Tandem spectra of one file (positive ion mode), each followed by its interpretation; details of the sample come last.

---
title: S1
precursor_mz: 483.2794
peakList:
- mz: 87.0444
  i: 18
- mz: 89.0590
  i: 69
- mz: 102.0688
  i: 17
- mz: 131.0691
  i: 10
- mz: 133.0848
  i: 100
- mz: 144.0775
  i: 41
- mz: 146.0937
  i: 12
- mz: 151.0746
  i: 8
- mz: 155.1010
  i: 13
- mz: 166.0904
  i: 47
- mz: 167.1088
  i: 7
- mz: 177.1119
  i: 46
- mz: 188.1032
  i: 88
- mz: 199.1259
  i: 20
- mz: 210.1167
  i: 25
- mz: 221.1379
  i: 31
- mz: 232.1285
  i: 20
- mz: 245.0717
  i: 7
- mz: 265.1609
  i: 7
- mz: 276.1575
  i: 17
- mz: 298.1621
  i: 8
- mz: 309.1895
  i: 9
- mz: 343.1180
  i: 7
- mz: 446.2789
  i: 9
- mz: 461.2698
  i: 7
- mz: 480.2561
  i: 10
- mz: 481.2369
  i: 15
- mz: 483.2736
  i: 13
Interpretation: Low-mass fragments fit 89.0590 C4H9O2+, 87.0444 C4H7O2+. Elutes at 3.2 min.

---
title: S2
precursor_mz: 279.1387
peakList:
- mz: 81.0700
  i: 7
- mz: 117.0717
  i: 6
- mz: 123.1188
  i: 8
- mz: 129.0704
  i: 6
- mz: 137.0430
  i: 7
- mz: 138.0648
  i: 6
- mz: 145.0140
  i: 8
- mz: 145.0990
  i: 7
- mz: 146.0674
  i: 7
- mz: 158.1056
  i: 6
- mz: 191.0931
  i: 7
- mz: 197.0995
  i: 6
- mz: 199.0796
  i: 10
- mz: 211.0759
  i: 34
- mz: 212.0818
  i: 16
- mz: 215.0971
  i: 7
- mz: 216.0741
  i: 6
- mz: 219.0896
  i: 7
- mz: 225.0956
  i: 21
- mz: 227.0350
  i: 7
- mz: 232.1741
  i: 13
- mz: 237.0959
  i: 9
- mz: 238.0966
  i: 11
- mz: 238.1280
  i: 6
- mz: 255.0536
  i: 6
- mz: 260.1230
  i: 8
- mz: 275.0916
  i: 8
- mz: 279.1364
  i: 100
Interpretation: Best ion formula, uncertain: C19H19O2+. A better scan would help confirm this. Elutes at 3.3 min.

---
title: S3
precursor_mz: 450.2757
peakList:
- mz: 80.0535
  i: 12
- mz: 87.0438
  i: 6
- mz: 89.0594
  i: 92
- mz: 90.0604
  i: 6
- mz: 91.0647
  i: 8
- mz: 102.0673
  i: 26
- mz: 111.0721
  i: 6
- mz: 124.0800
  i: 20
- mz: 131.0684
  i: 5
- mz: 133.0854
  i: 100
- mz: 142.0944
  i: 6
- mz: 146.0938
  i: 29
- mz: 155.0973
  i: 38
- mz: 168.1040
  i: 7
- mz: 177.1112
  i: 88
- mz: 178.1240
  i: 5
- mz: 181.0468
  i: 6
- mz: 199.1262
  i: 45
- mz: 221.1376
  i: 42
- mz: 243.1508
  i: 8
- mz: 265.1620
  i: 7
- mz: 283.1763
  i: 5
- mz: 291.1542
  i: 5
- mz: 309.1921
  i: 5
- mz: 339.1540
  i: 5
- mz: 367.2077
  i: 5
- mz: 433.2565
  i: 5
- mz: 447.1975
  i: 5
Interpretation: Low-mass fragments fit 89.0594 C4H9O2+, 87.0438 C4H7O2+. Elutes at 3.2 min.

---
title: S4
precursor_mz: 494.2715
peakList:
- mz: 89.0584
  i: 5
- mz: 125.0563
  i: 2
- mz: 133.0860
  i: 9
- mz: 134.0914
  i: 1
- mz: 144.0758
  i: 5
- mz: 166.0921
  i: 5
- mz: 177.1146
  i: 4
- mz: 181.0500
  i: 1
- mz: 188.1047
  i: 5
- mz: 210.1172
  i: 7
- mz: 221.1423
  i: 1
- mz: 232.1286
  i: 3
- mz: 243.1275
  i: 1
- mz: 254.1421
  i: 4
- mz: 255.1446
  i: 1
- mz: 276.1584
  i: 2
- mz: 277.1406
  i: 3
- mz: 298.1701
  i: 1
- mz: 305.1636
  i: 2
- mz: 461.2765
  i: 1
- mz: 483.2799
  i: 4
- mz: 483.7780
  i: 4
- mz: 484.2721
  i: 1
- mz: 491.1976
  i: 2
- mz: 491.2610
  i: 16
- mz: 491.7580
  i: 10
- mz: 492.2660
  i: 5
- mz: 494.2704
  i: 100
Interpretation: Best ion formula, uncertain: C24H41NNaO8+. Another ion of the same compound would help confirm this. Elutes at 3.2 min.

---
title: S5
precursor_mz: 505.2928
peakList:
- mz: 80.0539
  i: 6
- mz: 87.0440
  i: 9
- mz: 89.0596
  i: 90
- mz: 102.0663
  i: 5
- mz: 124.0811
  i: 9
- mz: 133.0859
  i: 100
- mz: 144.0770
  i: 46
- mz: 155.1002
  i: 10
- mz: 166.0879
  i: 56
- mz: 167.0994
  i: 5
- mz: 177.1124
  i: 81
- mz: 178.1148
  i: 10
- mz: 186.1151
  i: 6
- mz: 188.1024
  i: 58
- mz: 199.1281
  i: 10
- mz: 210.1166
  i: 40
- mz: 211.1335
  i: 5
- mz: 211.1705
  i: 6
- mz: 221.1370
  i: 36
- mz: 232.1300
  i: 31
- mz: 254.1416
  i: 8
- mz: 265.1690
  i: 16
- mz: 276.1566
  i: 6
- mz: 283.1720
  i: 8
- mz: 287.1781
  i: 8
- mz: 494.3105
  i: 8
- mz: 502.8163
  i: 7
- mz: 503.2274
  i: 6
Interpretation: Low-mass fragments fit 133.0859 C6H13O3+, 89.0596 C4H9O2+, 87.0440 C4H7O2+. Elutes at 3.3 min.

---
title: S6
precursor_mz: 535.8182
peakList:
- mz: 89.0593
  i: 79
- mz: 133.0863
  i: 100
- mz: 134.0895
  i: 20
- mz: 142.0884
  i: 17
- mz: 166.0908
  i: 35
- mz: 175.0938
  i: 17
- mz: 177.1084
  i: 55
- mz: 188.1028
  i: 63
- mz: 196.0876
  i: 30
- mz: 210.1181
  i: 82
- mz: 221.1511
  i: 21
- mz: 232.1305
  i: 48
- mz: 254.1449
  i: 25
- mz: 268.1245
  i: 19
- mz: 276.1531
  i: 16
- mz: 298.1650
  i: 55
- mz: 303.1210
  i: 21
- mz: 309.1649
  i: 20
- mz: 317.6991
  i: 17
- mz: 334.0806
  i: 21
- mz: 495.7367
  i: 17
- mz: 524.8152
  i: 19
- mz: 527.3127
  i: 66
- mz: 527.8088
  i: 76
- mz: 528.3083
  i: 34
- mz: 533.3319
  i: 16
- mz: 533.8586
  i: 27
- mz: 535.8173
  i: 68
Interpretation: Low-mass fragments fit 133.0863 C6H13O3+, 89.0593 C4H9O2+. Elutes at 3.3 min.

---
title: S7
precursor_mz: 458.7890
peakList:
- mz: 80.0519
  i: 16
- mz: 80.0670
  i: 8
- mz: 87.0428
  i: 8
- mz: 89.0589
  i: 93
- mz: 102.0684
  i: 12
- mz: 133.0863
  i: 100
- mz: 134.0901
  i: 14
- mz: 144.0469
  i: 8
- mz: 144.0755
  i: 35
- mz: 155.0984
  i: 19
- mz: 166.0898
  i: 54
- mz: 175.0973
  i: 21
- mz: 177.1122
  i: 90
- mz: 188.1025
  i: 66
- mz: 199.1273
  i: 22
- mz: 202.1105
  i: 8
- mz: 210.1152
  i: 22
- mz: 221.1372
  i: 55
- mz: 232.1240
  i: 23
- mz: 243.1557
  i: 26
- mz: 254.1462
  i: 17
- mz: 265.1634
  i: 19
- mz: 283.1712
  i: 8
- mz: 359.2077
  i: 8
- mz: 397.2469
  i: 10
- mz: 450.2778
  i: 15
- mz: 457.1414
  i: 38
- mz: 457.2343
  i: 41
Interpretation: Low-mass fragments fit 133.0863 C6H13O3+, 89.0589 C4H9O2+. Elutes at 3.2 min.

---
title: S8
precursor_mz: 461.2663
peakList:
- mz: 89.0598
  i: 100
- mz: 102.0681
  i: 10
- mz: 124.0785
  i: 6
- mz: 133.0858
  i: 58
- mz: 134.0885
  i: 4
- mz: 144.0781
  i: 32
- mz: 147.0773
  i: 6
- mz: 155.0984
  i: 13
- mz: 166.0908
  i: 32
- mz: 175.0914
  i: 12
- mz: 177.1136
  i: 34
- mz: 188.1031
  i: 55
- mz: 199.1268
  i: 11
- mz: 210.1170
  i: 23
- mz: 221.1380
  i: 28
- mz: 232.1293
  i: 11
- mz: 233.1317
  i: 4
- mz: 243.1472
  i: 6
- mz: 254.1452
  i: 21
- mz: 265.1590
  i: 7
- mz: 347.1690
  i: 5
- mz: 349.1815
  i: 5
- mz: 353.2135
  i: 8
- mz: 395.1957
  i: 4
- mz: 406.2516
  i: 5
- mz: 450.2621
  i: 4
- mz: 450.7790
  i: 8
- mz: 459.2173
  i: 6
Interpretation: Low-mass fragments fit 133.0858 C6H13O3+, 89.0598 C4H9O2+. Elutes at 3.2 min.

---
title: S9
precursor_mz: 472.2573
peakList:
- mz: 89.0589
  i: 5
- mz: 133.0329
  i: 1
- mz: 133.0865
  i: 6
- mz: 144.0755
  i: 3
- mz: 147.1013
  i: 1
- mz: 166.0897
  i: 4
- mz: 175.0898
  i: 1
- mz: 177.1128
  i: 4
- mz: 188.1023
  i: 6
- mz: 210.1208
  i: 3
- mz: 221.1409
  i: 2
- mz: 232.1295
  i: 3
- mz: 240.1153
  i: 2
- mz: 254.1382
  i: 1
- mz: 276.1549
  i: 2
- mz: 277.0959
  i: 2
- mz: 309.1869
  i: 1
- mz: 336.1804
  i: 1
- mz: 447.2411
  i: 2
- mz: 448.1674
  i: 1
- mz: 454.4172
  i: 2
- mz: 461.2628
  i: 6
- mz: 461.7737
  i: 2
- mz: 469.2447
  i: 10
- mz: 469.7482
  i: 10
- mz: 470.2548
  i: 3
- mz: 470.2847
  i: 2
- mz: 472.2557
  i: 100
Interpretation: Low-mass fragments fit 147.1013 C7H15O3+, 133.0865 C6H13O3+, 89.0589 C4H9O2+. Elutes at 3.2 min.

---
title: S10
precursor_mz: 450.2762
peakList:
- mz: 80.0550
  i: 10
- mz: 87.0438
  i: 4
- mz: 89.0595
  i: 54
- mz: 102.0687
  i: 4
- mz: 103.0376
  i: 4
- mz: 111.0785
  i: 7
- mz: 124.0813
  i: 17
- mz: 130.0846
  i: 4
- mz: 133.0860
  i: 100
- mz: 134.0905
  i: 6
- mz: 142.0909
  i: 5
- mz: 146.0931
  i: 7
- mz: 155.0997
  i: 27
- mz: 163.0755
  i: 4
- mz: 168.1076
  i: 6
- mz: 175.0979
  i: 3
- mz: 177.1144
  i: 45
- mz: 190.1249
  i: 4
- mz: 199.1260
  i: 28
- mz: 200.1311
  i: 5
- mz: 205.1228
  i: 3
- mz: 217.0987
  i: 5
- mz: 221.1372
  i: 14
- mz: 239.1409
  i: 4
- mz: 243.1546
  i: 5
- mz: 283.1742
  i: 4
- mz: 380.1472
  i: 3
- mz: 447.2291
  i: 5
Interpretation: Low-mass fragments fit 133.0860 C6H13O3+, 89.0595 C4H9O2+. Elutes at 3.2 min.

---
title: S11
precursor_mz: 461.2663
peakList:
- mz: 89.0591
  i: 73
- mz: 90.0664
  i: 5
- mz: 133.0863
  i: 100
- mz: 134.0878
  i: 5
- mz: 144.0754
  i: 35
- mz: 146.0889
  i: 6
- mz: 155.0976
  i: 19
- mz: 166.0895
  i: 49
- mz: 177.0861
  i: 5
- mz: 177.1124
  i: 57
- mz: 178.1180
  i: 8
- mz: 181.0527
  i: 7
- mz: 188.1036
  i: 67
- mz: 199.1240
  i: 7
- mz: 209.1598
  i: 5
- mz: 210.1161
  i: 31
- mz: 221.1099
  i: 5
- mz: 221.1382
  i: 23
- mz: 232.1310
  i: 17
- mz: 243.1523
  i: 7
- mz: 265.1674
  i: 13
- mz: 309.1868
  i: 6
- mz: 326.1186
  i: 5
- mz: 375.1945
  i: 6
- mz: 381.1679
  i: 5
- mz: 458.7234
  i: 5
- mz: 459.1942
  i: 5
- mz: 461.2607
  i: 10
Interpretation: Low-mass fragments fit 133.0863 C6H13O3+, 89.0591 C4H9O2+. Elutes at 3.2 min.

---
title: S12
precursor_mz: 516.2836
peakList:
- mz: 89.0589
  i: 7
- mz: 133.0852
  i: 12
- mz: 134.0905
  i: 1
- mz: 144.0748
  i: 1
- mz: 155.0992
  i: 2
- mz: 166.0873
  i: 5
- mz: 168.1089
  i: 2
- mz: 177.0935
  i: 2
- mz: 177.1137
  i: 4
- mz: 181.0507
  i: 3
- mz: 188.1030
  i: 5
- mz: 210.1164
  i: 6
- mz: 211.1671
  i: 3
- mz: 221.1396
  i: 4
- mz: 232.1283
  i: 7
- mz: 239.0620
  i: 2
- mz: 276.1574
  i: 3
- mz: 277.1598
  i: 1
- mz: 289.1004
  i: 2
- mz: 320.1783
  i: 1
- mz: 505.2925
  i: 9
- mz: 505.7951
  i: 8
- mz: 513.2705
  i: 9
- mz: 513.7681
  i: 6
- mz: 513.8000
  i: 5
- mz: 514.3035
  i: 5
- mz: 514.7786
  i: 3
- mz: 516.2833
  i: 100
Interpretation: Best ion formula, uncertain: C22H46NO10S+. A better scan would help confirm this. Elutes at 3.3 min.

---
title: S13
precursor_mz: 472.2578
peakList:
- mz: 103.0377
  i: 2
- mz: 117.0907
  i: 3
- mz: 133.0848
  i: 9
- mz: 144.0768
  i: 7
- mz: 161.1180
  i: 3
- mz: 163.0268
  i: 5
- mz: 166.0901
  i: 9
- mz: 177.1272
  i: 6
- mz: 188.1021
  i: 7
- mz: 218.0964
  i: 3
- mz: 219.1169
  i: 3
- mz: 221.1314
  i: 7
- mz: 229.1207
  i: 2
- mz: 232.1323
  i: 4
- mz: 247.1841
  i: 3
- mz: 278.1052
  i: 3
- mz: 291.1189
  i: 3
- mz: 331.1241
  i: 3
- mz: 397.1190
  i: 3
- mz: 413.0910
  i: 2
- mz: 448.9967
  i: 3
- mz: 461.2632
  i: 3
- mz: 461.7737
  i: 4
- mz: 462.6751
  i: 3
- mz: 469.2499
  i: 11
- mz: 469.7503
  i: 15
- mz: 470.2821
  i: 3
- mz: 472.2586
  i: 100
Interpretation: Low-mass fragments fit 117.0907 C6H13O2+. Elutes at 3.2 min.

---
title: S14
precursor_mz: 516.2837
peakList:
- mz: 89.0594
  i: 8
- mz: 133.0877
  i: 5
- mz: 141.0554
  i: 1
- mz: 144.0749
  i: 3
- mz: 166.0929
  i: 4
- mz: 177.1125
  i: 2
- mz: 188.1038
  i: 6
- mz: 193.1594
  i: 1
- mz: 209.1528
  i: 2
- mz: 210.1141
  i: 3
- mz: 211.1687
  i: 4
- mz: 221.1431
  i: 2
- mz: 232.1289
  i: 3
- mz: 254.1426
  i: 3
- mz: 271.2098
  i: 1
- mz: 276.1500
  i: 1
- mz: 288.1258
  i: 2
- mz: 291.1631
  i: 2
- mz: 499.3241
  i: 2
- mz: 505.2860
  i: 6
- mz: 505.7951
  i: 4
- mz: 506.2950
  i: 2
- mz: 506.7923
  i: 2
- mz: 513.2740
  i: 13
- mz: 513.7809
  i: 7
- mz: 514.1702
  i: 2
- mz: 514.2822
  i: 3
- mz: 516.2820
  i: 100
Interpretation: Best ion formula, uncertain: C22H46NO10S+. A better scan would help confirm this. Elutes at 3.3 min.

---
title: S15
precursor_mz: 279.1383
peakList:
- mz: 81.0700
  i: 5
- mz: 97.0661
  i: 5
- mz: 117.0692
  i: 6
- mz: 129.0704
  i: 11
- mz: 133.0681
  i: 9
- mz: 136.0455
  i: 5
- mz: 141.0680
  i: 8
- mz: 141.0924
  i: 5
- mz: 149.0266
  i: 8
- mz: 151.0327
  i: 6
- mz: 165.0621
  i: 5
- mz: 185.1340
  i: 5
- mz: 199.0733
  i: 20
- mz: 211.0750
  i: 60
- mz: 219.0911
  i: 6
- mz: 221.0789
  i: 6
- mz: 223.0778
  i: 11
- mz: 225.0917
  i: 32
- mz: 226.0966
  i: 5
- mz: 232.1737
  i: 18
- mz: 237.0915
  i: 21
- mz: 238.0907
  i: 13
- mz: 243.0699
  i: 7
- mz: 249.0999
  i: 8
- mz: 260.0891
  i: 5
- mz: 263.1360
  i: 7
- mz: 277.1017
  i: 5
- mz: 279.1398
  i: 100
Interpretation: Neutral losses: C3H6 to 237.0915, C5H8 to 211.0750. Formula candidates: C19H19O2+ (35% of fragment height). If C19H19O2+: main product ions: 237.0915 C16H13O2+, 225.0917 C15H13O2+, 211.0750 C14H11O2+, 129.0704 C10H9+, 117.0692 C9H9+, 81.0700 C6H9+. Elutes at 3.3 min.

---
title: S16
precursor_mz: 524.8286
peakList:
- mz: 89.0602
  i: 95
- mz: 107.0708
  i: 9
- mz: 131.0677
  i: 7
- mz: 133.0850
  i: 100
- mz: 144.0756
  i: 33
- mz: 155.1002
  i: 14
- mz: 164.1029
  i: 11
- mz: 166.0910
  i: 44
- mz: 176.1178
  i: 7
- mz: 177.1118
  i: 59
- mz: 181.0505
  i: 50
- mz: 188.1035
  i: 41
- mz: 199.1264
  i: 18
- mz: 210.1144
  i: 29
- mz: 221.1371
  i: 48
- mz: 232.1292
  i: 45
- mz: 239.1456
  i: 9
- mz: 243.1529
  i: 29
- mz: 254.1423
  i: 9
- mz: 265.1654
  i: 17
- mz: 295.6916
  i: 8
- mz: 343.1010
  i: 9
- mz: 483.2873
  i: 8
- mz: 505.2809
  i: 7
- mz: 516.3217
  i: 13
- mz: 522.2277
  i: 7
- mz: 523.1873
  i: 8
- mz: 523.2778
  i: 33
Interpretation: Low-mass fragments fit 107.0708 C4H11O3+, 89.0602 C4H9O2+. Elutes at 3.3 min.

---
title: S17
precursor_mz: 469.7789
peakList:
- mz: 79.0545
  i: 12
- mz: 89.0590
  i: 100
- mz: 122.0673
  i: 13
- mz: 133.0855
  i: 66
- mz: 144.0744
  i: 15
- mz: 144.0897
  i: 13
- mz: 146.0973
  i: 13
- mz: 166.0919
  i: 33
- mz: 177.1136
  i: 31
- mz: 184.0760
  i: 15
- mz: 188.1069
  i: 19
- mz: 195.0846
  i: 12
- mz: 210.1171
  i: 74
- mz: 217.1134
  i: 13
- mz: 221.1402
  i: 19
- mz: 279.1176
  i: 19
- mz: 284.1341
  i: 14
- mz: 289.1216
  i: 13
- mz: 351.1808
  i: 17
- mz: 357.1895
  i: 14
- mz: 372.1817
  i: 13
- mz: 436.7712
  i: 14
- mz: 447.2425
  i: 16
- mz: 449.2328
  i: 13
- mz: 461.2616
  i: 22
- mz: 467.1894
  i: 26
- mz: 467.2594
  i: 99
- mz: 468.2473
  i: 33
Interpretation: Low-mass fragments fit 89.0590 C4H9O2+, 79.0545 C6H7+. Elutes at 3.2 min.

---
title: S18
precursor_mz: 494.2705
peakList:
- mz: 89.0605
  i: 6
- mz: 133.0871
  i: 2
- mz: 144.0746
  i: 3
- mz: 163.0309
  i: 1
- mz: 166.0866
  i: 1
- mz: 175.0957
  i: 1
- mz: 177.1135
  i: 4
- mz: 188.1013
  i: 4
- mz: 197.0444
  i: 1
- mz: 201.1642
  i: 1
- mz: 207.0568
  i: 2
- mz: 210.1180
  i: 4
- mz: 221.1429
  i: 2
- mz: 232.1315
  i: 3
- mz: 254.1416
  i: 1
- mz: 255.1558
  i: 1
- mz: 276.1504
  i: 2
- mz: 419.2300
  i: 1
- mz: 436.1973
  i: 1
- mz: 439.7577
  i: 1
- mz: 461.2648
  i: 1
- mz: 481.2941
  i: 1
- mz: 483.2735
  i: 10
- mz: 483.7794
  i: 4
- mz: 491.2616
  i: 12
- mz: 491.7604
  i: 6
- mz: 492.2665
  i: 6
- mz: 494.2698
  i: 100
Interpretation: Best ion formula, uncertain: C24H41NNaO8+. Another ion of the same compound would help confirm this. Elutes at 3.3 min.

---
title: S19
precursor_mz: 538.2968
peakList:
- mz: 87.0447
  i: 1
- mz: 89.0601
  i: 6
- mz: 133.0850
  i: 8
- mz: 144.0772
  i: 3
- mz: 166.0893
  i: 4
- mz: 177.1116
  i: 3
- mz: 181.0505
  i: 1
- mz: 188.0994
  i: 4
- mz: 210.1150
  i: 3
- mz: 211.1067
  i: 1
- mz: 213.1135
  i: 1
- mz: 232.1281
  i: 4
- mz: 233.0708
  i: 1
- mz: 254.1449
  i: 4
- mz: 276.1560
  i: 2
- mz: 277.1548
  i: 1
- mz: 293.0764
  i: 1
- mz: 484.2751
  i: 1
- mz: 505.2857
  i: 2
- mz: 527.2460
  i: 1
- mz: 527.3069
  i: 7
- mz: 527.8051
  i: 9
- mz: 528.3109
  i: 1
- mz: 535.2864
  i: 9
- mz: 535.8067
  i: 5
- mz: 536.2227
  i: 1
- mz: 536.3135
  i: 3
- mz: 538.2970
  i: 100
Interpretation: Best ion formula, uncertain: C26H45NNaO9+. Another ion of the same compound would help confirm this. Elutes at 3.3 min.
